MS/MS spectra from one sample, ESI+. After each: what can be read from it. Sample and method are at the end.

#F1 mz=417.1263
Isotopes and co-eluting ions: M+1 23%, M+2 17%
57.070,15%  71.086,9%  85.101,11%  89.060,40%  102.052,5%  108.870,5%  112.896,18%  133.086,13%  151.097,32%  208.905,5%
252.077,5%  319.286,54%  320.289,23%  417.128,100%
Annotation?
Not annotated. Retention 1.0 min. CE 35.

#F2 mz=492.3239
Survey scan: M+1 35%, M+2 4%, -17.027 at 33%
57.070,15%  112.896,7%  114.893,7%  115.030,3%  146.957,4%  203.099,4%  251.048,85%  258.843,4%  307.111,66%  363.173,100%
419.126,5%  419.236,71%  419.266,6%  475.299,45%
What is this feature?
Tentatively bis(2,4-ditert-butylphenyl) hydrogen phosphate, CC(C)(C)c1ccc(OP(=O)(O)Oc2ccc(C(C)(C)C)cc2C(C)(C)C)c(C(C)(C)C)c1 (C28H43O4P, [M+NH4]+). Likely class: Organic phosphoric acids and derivatives. Estimated probability 0.63. Retention 1.0 min. CE 35.
Peaks:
- 475.299 = C28H44O4P+ (NH3 lost)
- 419.236 = C24H36O4P+ (C4H11N lost)
- 363.173 = C20H28O4P+
- 307.111 = C16H20O4P+
- 251.048 = C12H12O4P+
- 57.070 = C4H9+
Chance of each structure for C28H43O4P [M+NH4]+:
- bis(2,4-ditert-butylphenyl) hydrogen phosphate, CC(C)(C)c1ccc(OP(=O)(O)Oc2ccc(C(C)(C)C)cc2C(C)(C)C)c(C(C)(C)C)c1 0.63
- bis(2,6-ditert-butylphenyl) hydrogen phosphate, CC(C)(C)c1cccc(C(C)(C)C)c1OP(=O)(O)Oc1c(C(C)(C)C)cccc1C(C)(C)C 0.04
- bis(3,5-ditert-butylphenyl) hydrogen phosphate, CC(C)(C)c1cc(OP(=O)(O)Oc2cc(C(C)(C)C)cc(C(C)(C)C)c2)cc(C(C)(C)C)c1 0.03
- not listed 0.30

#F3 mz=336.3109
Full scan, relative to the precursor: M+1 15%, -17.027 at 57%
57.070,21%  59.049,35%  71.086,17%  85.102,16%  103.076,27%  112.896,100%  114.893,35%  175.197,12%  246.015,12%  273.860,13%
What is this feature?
Ion formula probably C18H42NO4+. Some main peaks are unassigned, so the spectrum may be mixed. Retention 1.0 min. CE 35.

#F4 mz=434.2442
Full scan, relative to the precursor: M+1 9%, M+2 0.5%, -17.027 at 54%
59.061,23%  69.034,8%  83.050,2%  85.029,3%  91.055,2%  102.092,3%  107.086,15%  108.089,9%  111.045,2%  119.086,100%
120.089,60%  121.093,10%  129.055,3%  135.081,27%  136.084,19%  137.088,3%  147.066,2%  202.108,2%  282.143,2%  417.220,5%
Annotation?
Tentative formulas, best first: C26H32N3O3+, score 0.86. Top candidate: [M+H]+ of C26H31N3O3. Assuming C26H32N3O3+: fragment formulas: 417.220 C26H29N2O3+, 135.081 C9H11O+, 119.086 C9H11+, 107.086 C8H11+, 69.034 C4H5O+, 59.061 C2H7N2+. Retention 1.2 min. CE 35.

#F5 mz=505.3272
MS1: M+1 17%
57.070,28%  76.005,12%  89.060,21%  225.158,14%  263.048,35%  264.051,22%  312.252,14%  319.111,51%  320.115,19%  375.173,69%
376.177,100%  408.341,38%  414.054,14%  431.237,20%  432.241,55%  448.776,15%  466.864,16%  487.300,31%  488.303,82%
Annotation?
Ion formula probably C29H47NO4P+. What was isolated is the M+1 isotope of that ion. Retention 1.0 min. CE 35.

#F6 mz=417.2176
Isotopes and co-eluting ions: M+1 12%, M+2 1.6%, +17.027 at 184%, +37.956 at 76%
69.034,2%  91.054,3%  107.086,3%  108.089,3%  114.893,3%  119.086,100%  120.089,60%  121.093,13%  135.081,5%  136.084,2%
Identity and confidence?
Tentative formulas, best first: C26H29N2O3+, score 0.71. Top candidate: [M+H]+ of C26H28N2O3. Assuming C26H29N2O3+: fragments: 135.081 C9H11O+, 119.086 C9H11+. Retention 1.2 min. CE 35.

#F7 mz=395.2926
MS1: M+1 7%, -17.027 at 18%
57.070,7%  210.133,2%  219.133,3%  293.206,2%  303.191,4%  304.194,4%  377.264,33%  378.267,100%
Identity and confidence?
Neutral losses: NH3 to 378.267. Retention 1.2 min. CE 35.

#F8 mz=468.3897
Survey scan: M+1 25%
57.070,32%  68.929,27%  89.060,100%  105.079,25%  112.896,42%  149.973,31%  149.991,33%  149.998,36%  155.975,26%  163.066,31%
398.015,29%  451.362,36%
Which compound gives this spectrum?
Ion formula probably C24H54NO7+. Some main peaks are unassigned, so the spectrum may be mixed. Retention 1.0 min. CE 35.

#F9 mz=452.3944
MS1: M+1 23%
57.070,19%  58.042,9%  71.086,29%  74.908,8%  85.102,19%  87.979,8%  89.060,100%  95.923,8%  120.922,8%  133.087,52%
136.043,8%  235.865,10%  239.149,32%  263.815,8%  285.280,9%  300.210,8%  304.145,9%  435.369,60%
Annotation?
[M+NH4]+ of C24H50O6; a weak lead is CCCCCCCCCCCCCCOCCOCCOCCOCCOCCO or something close to it. Estimated probability 0.52. Retention 1.2 min. CE 35.
Peaks:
- 435.369 = C24H51O6+ (NH3 lost)
- 239.149 = C10H23O6+
- 85.102 = C6H13+
- 71.086 = C5H11+
- 57.070 = C4H9+
Chance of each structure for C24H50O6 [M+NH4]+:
- CCCCCCCCCCCCCCOCCOCCOCCOCCOCCO 0.52
- not listed 0.48

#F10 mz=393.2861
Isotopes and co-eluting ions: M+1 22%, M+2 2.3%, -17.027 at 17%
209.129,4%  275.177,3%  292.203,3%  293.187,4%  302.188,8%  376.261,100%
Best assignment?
Tentatively CC(C)(C)C(=O)Nc1cc(NC(=O)C(C)(C)C)cc(NC(=O)C(C)(C)C)c1 (C21H33N3O3, [M+NH4]+). Likely class: Benzene and substituted derivatives. Estimated probability 0.66. Retention 1.2 min. CE 35.
Peaks:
- 376.261 = C21H34N3O3+ (NH3 lost)
- 293.187 = C16H25N2O3+
- 209.129 = C11H17N2O2+
Chance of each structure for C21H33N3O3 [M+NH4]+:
- CC(C)(C)C(=O)Nc1cc(NC(=O)C(C)(C)C)cc(NC(=O)C(C)(C)C)c1 0.66
- N-[3,5-bis(2-methylbutanoylamino)phenyl]-2-methylbutanamide, CCC(C)C(=O)Nc1cc(NC(=O)C(C)CC)cc(NC(=O)C(C)CC)c1 0.05
- not listed 0.29

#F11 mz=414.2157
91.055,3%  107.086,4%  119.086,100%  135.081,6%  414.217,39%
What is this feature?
Tentatively CC(C)(C)C(=O)Nc1cc(NC(=O)C(C)(C)C)cc(NC(=O)C(C)(C)C)c1 (C21H33N3O3, [M+K]+). Likely class: Benzene and substituted derivatives. This ion alone may not settle the call. Estimated probability 0.61. Retention 1.2 min. CE 35.
Peaks:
- 414.217 = C21H33KN3O3+ precursor
- 135.081 = C9H11O+
- 119.086 = C9H11+

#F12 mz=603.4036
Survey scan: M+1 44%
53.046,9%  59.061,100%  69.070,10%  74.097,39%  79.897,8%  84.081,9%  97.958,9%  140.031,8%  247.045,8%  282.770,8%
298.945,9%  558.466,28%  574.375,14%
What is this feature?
Not annotated. Retention 1.0 min. CE 35.

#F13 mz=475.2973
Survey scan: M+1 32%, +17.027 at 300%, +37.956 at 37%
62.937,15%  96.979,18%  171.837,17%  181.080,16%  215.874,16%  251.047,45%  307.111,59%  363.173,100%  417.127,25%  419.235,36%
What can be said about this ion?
Tentatively bis(2,4-ditert-butylphenyl) hydrogen phosphate, CC(C)(C)c1ccc(OP(=O)(O)Oc2ccc(C(C)(C)C)cc2C(C)(C)C)c(C(C)(C)C)c1 (C28H43O4P, [M+H]+). Likely class: Organic phosphoric acids and derivatives. Estimated probability 0.56. Retention 1.0 min. CE 35.
Peaks:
- 419.235 = C24H36O4P+ (C4H8 lost)
- 363.173 = C20H28O4P+
- 307.111 = C16H20O4P+
- 251.047 = C12H12O4P+
Chance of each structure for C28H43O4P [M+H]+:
- bis(2,4-ditert-butylphenyl) hydrogen phosphate, CC(C)(C)c1ccc(OP(=O)(O)Oc2ccc(C(C)(C)C)cc2C(C)(C)C)c(C(C)(C)C)c1 0.56
- not listed 0.44

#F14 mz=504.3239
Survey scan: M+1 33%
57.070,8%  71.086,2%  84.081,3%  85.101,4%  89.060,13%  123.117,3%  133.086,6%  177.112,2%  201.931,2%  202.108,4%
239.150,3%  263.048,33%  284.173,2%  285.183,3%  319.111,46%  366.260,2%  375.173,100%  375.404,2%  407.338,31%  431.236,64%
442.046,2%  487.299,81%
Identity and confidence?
Ion formula probably C29H44NO6+. What was isolated is the M+2 isotope of that ion. Retention 1.0 min. CE 35.

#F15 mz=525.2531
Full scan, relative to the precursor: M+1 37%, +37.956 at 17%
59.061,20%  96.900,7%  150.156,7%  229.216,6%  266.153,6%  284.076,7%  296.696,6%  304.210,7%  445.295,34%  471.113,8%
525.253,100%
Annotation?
Ion formula probably C29H43KO4P+. This ion alone may not settle the call. Retention 1.0 min. CE 35.

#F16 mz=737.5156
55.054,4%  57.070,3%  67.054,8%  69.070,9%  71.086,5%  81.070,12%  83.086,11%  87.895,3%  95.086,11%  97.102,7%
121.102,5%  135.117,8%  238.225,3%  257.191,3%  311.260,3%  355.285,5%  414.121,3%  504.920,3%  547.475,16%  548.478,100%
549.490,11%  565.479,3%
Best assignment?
Composition C38H75NO10P+; not identified further. What was isolated is the M+1 isotope of that ion. The spectrum may be mixed. Retention 1.1 min. CE 35.

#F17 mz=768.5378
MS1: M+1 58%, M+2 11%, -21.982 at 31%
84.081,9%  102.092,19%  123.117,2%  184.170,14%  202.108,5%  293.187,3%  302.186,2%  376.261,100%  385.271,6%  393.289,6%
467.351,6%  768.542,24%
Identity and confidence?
Ion formula probably C42H70N7O6+. This ion alone may not settle the call. Estimated probability 0.66. Retention 1.2 min. CE 35.
Peaks:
- 768.542 = C42H70N7O6+ precursor
- 393.289 = C21H37N4O3+
- 376.261 = C21H34N3O3+
- 202.108 = C9H16NO4+
- 184.170 = C11H22NO+
- 102.092 = C5H12NO+
- 84.081 = C5H10N+

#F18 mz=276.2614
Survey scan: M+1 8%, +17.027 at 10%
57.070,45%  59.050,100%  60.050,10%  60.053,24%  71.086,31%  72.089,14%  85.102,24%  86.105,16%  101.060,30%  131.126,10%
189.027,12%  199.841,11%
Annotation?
C16H35O3+; most likely C16H34O3 as [M+H]+. No structure assigned. What was isolated is the M+1 isotope of that ion. Estimated probability 0.91. Retention 1.0 min. CE 35.

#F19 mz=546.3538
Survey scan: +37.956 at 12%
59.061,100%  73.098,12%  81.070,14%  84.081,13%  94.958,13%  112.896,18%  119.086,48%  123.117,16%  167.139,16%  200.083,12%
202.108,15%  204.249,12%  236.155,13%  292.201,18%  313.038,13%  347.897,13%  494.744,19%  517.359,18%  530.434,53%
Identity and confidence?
No annotation. Retention 1.0 min. CE 35.

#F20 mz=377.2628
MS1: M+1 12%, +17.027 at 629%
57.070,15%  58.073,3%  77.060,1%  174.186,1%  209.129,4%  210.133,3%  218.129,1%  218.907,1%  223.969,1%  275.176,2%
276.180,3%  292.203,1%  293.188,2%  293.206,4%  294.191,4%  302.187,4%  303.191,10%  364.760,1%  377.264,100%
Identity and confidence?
Composition C21H34N3O3+; not identified further. What was isolated is the M+1 isotope of that ion. Retention 1.2 min. CE 35.

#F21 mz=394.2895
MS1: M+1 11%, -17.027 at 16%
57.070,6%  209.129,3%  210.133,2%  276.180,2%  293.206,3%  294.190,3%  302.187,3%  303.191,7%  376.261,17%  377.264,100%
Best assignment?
Ion formula probably C21H37N4O3+. What was isolated is the M+1 isotope of that ion. Retention 1.2 min. CE 35.

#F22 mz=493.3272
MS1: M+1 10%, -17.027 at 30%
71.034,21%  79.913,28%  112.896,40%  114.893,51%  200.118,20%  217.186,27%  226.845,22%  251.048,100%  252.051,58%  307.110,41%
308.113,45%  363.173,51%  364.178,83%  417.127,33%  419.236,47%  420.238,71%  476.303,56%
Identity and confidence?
Composition C28H47NO4P+; not identified further. What was isolated is the M+1 isotope of that ion. Retention 1.0 min. CE 35.

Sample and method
Source: Vibrio cholerae
Instrument: Thermo Fusion Orbitrap
Method: hilic pos
Material: bacterial cells
Strain: N16961 background
Run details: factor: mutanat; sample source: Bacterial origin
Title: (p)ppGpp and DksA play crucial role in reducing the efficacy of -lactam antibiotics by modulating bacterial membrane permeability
